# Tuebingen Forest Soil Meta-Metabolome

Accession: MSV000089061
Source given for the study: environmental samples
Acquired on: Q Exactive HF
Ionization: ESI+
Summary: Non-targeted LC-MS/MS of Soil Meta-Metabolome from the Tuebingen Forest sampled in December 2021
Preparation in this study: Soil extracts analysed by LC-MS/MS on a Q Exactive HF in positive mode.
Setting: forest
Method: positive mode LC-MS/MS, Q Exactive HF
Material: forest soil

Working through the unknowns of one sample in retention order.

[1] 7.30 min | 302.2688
57.071 <1445> C4H9+ | 69.070 <806> C5H9+ | 70.066 <907> C4H8N+ | 71.050 <610> C4H7O+ | 71.086 <696> C5H11+ | 73.029 <4172> C3H5O2+ | 81.070 <1335> C6H9+ | 88.076 <2448> C4H10NO+
93.070 <904> C7H9+ | 95.086 <1180> C7H11+ | 102.091 <956> C5H12NO+ | 105.070 <922> C8H9+ | 107.086 <982> C8H11+ | 109.101 <1405> C8H13+ | 119.086 <1006> C9H11+ | 120.055 <862>
121.101 <1896> | 123.117 <1381> C9H15+ | 133.101 <980> | 135.117 <734> | 137.096 <3284> C9H13O+ | 139.112 <1124> C9H15O+ | 147.117 <850> | 149.096 <922> C10H13O+
151.111 <1400> C10H15O+ | 159.117 <989> | 173.133 <612> | 177.055 <807> | 218.227 <1166> | 230.248 <1902> C14H32NO+ loss of C3H4O2 | 256.263 <3198> C16H34NO+ loss of CH2O2 | 257.189 <1091>
257.266 <671> | 259.206 <861> | 285.186 <826> | 302.269 <10000> C17H36NO3+ precursor
Call: Best ion formula, uncertain: C17H36NO3+. Confidence 0.60.

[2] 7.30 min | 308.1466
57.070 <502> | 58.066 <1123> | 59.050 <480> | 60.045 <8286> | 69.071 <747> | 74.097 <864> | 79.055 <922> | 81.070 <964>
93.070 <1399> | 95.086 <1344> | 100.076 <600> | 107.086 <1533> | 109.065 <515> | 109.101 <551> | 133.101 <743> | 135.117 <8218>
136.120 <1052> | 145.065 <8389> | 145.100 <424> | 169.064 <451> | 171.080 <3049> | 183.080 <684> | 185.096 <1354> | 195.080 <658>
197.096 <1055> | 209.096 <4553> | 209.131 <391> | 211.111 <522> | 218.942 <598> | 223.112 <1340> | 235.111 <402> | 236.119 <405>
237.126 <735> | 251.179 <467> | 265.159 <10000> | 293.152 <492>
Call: Small ions: 109.101 C8H13+, 109.065 C7H9O+, 100.076 C5H10NO+, 95.086 C7H11+, 93.070 C7H9+, 81.070 C6H9+. Formula: undetermined. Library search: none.

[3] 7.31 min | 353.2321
57.071 <1490> C4H9+ | 67.055 <780> C5H7+ | 71.050 <597> C4H7O+ | 74.097 <3562> | 75.044 <509> C3H7O2+ | 79.055 <638> C6H7+ | 81.070 <1936> C6H9+ | 85.065 <2284> C5H9O+
93.070 <2184> C7H9+ | 95.086 <2054> C7H11+ | 105.070 <753> C8H9+ | 107.086 <2134> C8H11+ | 109.101 <1992> C8H13+ | 119.086 <1120> C9H11+ | 121.101 <10000> | 122.105 <1177>
125.060 <502> C7H9O2+ | 127.112 <1526> C8H15O+ | 133.101 <555> | 135.081 <504> C9H11O+ | 135.117 <2532> | 145.101 <806> | 149.096 <558> C10H13O+ | 155.106 <1992> C9H15O2+
159.116 <605> | 163.112 <3813> C11H15O+ | 173.133 <485> | 181.122 <5688> C11H17O2+ | 182.125 <877> | 187.148 <503> C14H19+ | 205.159 <1820> C14H21O+ | 206.162 <493>
233.153 <1642> C15H21O2+ | 234.156 <626> | 285.008 <608> | 323.161 <565>
Call: Ion C20H33O5+, likely [M+H]+ of C20H32O5; structure open. Confidence 0.85.

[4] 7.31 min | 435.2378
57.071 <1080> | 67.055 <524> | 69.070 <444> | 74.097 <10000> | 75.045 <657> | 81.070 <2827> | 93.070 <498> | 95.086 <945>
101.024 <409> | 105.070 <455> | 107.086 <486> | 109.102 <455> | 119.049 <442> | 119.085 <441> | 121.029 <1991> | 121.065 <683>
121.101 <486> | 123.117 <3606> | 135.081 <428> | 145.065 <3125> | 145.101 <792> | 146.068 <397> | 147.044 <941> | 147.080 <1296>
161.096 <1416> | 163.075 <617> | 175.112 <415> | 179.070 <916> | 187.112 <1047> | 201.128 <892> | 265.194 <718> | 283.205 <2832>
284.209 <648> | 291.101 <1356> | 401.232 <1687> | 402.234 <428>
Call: Small ions: 123.117 C9H15+, 121.065 C8H9O+, 95.086 C7H11+. Formula: undetermined. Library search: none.

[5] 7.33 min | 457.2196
58.066 <633> | 60.045 <723> | 74.097 <2822> | 81.070 <479> C6H9+ | 93.070 <505> C7H9+ | 95.086 <498> C7H11+ | 105.070 <327> | 107.085 <400> C8H11+
109.102 <503> C8H13+ | 119.085 <337> | 121.101 <710> | 131.085 <656> | 133.101 <576> | 135.116 <414> | 145.101 <464> | 147.117 <641>
149.096 <809> C10H13O+ | 159.117 <446> | 171.116 <306> | 173.132 <530> | 185.132 <388> | 225.163 <316> | 267.173 <436> C17H24NaO+ | 267.209 <313>
327.195 <312> | 381.205 <1191> C24H29O4+ loss of H5NaO3 | 382.201 <301> | 399.216 <624> C22H32NaO5+ loss of C2H2O2 | 425.193 <10000> C23H30NaO6+ loss of CH4O | 426.197 <2529> | 427.197 <369> | 457.217 <3206> C24H34NaO7+ precursor
Call: Ion C24H34NaO7+, likely [M+Na]+ of C24H34O7; structure open. Confidence 0.78.

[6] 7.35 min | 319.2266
69.070 <2450> C5H9+ | 74.097 <2252> | 81.071 <3813> C6H9+ | 93.070 <1716> C7H9+ | 95.086 <4016> C7H11+ | 97.065 <3604> C6H9O+ | 105.070 <1841> C8H9+ | 107.086 <3750> C8H11+
109.101 <4011> C8H13+ | 119.086 <2380> C9H11+ | 121.101 <5981> | 123.080 <1838> C8H11O+ | 123.117 <2759> C9H15+ | 133.101 <2047> | 135.117 <2222> | 145.101 <1826>
147.117 <2612> | 149.096 <1855> C10H13O+ | 149.132 <1539> C11H17+ | 151.112 <3235> C10H15O+ | 159.117 <2194> | 161.132 <1737> C12H17+ | 163.148 <2856> C12H19+ | 165.127 <7407> C11H17O+
173.132 <1898> | 199.147 <1722> | 203.143 <1749> C14H19O+ | 213.163 <2423> | 215.179 <1846> C16H23+ | 217.158 <1660> | 221.116 <1958> | 255.210 <2355> C19H27+ loss of CH2O2 + H2O
273.185 <1637> C18H25O2+ loss of C2H6O | 273.221 <4861> C19H29O+ loss of CH2O2 | 301.215 <1506> | 319.226 <10000> C20H31O3+ precursor
Call: Composition C20H31O3+; not identified further. Confidence 1.00.
Ranked candidates: C=C1CCC2C(C)(C(=O)O)CCCC2(C)C1CCC(=CCO)CO as [M+H-H2O]+: 0.27; Steviol, C=C1CC23CCC4C(C)(C(=O)O)CCCC4(C)C2CCC1(O)C3 as [M+H]+: 0.14; Isosteviol, CC12CCC3C(CCC4C(C)(C(=O)O)CCCC34C)(CC1=O)C2 as [M+H]+: 0.09; other: 0.50

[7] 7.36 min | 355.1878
60.045 <333> | 73.047 <314> | 74.097 <1436> | 81.070 <525> C6H9+ | 91.058 <361> | 93.070 <559> C7H9+ | 95.086 <616> C7H11+ | 107.086 <1970> C8H11+
109.101 <1476> C8H13+ | 121.101 <2169> | 129.069 <314> | 131.085 <4412> | 133.101 <665> | 135.117 <327> | 137.059 <389> | 143.085 <539> C11H11+
145.101 <1305> | 147.117 <1089> | 157.101 <726> C12H13+ | 159.116 <398> | 171.117 <3699> | 183.117 <681> C14H15+ | 188.107 <449> | 193.122 <465> C12H17O2+
197.133 <925> C15H17+ | 211.148 <586> C16H19+ | 230.154 <395> | 253.195 <2947> C19H25+ | 299.200 <10000> | 355.187 <3074> C20H28NaO4+ precursor
Call: Ion C20H28NaO4+, likely [M+Na]+ of C20H28O4; structure open. A better scan would help confirm this. Confidence 0.87.
Ranked candidates for C20H28O4 [M+Na]+: COC12CCC3(C)C(CCC4C5(C)CCCC43OC5=O)(C1)C(=O)C2: 0.09; CC(C)(O)c1ccc2c(c1)C(O)CC1C(C)(C(=O)O)CCCC21C: 0.04; other: 0.87

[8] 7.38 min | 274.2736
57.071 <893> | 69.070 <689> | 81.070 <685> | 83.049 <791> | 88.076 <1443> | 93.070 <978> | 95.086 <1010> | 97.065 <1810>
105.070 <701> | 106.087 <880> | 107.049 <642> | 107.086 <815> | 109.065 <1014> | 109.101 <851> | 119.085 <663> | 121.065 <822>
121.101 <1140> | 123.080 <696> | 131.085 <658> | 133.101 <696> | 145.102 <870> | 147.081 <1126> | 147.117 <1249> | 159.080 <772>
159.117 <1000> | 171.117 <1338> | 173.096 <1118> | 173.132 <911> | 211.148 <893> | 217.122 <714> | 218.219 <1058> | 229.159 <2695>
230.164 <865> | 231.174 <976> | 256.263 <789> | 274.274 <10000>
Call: Best ion formula, uncertain: C16H36NO2+.

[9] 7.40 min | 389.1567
57.071 <1112> C4H9+ | 74.097 <10000> | 81.070 <682> C6H9+ | 83.050 <581> C5H7O+ | 95.086 <762> C7H11+ | 97.065 <1237> C6H9O+ | 107.086 <948> C8H11+ | 109.065 <464> C7H9O+
109.101 <913> C8H13+ | 119.086 <494> C9H11+ | 121.101 <717> | 123.117 <462> C9H15+ | 133.101 <1035> | 135.117 <609> | 145.101 <687> | 147.116 <825>
149.023 <1361> C8H5O3+ | 149.096 <690> C10H13O+ | 159.117 <826> | 171.116 <1208> | 173.096 <670> C12H13O+ | 175.112 <609> C12H15O+ | 185.132 <496> | 203.106 <966> C13H15O2+
211.148 <764> C16H19+ | 215.143 <594> C15H19O+ | 217.122 <690> C14H17O2+ | 229.159 <1963> C16H21O+ | 230.162 <734> | 253.194 <734> | 271.206 <582> | 275.164 <4937> C17H23O3+
276.166 <1006> | 303.334 <543> | 331.228 <577> | 345.206 <488>
Call: Best ion formula, uncertain: C19H26NaO7+. This ion alone may not settle the call. Confidence 0.75.

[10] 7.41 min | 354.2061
55.055 <1416> C4H7+ | 60.045 <2773> C2H6NO+ | 73.047 <401> | 74.097 <1848> C4H12N+ | 83.086 <1652> C6H11+ | 91.058 <450> | 131.086 <314> | 137.060 <508> C8H9O2+
169.101 <348> | 195.117 <742> C15H15+ | 197.096 <1748> C14H13O+ | 197.132 <419> C15H17+ | 199.111 <309> | 209.132 <352> | 211.111 <485> C15H15O+ | 213.090 <598>
218.239 <629> | 225.091 <7104> C15H13O2+ | 226.094 <1302> | 251.179 <1378> C19H23+ | 267.174 <577> C19H23O+ loss of C3H5NO2 | 295.169 <10000> C20H23O2+ loss of C2H5NO | 296.173 <2705> | 297.181 <831>
337.176 <1030> | 354.206 <5327> C22H28NO3+ precursor
Call: Best ion formula, uncertain: C22H28NO3+. Confidence 0.80.

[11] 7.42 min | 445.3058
57.070 <1082> C4H9+ | 60.045 <436> C2H6NO+ | 69.070 <362> | 73.047 <567> | 74.097 <10000> C4H12N+ | 81.070 <734> C6H9+ | 83.086 <323> | 91.058 <418>
93.070 <349> | 95.086 <520> C7H11+ | 107.086 <631> C8H11+ | 109.101 <892> C8H13+ | 119.085 <392> | 121.102 <445> | 123.081 <321> | 133.102 <389>
143.085 <363> | 147.117 <305> | 159.080 <573> C11H11O+ | 175.112 <320> | 218.069 <726> | 218.095 <646> | 225.091 <364> | 267.174 <382>
269.189 <411> | 295.169 <569> | 303.330 <379> | 327.194 <386> | 328.196 <301> | 354.207 <1913> | 355.208 <513> | 379.185 <378>
Call: Best ion formula, uncertain: C26H41N2O4+. Confidence 0.68.

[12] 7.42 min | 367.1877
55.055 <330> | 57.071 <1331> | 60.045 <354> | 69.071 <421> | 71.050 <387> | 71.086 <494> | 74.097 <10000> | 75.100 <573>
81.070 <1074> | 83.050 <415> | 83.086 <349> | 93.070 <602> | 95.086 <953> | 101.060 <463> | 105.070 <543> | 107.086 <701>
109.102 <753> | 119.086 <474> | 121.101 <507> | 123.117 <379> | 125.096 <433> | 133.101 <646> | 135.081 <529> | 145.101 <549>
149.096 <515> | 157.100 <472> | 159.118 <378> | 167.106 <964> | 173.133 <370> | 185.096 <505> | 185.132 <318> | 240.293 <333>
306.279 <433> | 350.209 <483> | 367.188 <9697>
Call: Composition C21H28NaO4+; not identified further. This ion alone may not settle the call.

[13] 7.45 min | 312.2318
74.097 <1372> C4H12N+ | 81.070 <1423> C6H9+ | 95.086 <2241> C7H11+ | 107.086 <2032> C8H11+ | 109.102 <1956> C8H13+ | 119.086 <980> C9H11+ | 121.101 <1759> | 131.086 <1625>
133.101 <1638> | 145.101 <1250> | 147.081 <1887> C10H11O+ | 147.117 <2717> | 149.096 <1151> C10H13O+ | 155.086 <1033> C12H11+ | 157.101 <1506> C12H13+ | 159.080 <1168> C11H11O+
159.117 <1265> | 161.096 <1652> C11H13O+ | 171.116 <1478> | 173.096 <1279> C12H13O+ | 183.117 <1125> C14H15+ | 185.096 <1752> C13H13O+ | 187.112 <3521> C13H15O+ | 197.132 <1423> C15H17+
209.132 <1221> C16H17+ | 211.147 <1555> C16H19+ | 213.127 <3452> C15H17O+ loss of C6H13N | 227.143 <1555> C16H19O+ loss of C5H11N | 251.180 <1354> C19H23+ loss of C2H7NO | 253.194 <5542> C19H25+ loss of C2H5NO | 254.198 <1295> | 267.172 <1620>
269.190 <10000> C19H25O+ loss of C2H5N | 297.184 <1274> | 300.063 <1214> | 312.232 <1437> C21H30NO+ precursor
Call: Composition C21H30NO+; not identified further. A better scan would help confirm this. Confidence 0.92.

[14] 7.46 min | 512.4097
74.097 <8271> C4H12N+ | 81.070 <1631> C6H9+ | 93.070 <2064> C7H9+ | 95.086 <3232> C7H11+ | 105.070 <1561> C8H9+ | 107.086 <4182> C8H11+ | 109.101 <2279> C8H13+ | 119.086 <2656> C9H11+
121.101 <3445> | 123.117 <2494> C9H15+ | 131.086 <1167> | 133.101 <3132> | 135.117 <3704> | 137.132 <1245> C10H17+ | 145.101 <1407> | 147.117 <1957>
149.133 <1542> C11H17+ | 157.101 <1131> C12H13+ | 159.116 <1610> | 161.133 <3188> C12H17+ | 173.131 <2019> | 175.148 <10000> C13H19+ | 176.151 <1135> | 177.164 <2834> C13H21+
179.142 <1932> C12H19O+ | 227.179 <2725> C17H23+ | 229.195 <1825> C17H25+ | 267.210 <2391> C20H27+ | 281.226 <1355> C21H29+ | 285.221 <1193> C20H29O+ | 403.334 <1505> | 421.346 <3875> C30H45O+ loss of C3H9NO2
422.348 <1499> | 435.360 <1698> | 453.373 <4121> C31H49O2+ loss of C2H5NO | 454.372 <1426>
Call: Ion C33H54NO3+, likely [M+H]+ of C33H53NO3; structure open. Confidence 0.77.

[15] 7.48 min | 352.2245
57.071 <1010> C4H9+ | 67.055 <660> C5H7+ | 73.047 <843> | 74.097 <10000> C4H12N+ | 81.070 <759> C6H9+ | 91.058 <545> | 93.070 <534> C7H9+ | 95.086 <1321> C7H11+
105.070 <589> C8H9+ | 107.086 <1035> C8H11+ | 109.101 <1214> C8H13+ | 119.085 <865> C9H11+ | 121.101 <790> | 123.117 <651> C9H15+ | 131.085 <544> | 133.102 <754>
147.117 <760> | 159.116 <1005> | 161.132 <594> | 171.116 <622> | 173.132 <717> | 185.133 <513> C14H17+ | 197.132 <630> C15H17+ | 211.150 <771>
215.143 <642> C15H19O+ | 219.925 <925> | 226.125 <659> | 243.212 <623> C18H27+ | 253.195 <1611> C19H25+ loss of C2H6NNaO2 | 271.205 <7129> C19H27O+ loss of C2H4NNaO | 272.209 <1737> | 295.171 <667>
317.210 <935> | 321.145 <3130> | 322.151 <529> | 352.224 <5845> C21H31NNaO2+ precursor
Call: Best ion formula, uncertain: C21H31NNaO2+. This ion alone may not settle the call. Confidence 0.90.

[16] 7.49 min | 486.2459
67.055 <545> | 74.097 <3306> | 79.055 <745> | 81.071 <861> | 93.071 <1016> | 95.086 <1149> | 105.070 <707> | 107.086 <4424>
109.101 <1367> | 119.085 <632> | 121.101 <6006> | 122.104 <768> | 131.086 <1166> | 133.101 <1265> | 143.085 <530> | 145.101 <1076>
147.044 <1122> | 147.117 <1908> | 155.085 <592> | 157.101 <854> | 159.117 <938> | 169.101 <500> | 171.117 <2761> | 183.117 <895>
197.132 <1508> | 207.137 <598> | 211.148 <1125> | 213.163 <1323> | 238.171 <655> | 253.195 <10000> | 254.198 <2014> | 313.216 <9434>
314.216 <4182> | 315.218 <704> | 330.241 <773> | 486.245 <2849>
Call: Small ions: 169.101 C13H13+, 157.101 C12H13+, 119.085 C9H11+, 109.101 C8H13+, 107.086 C8H11+, 105.070 C8H9+, 95.086 C7H11+, 74.097 C4H12N+. Formula: undetermined. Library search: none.
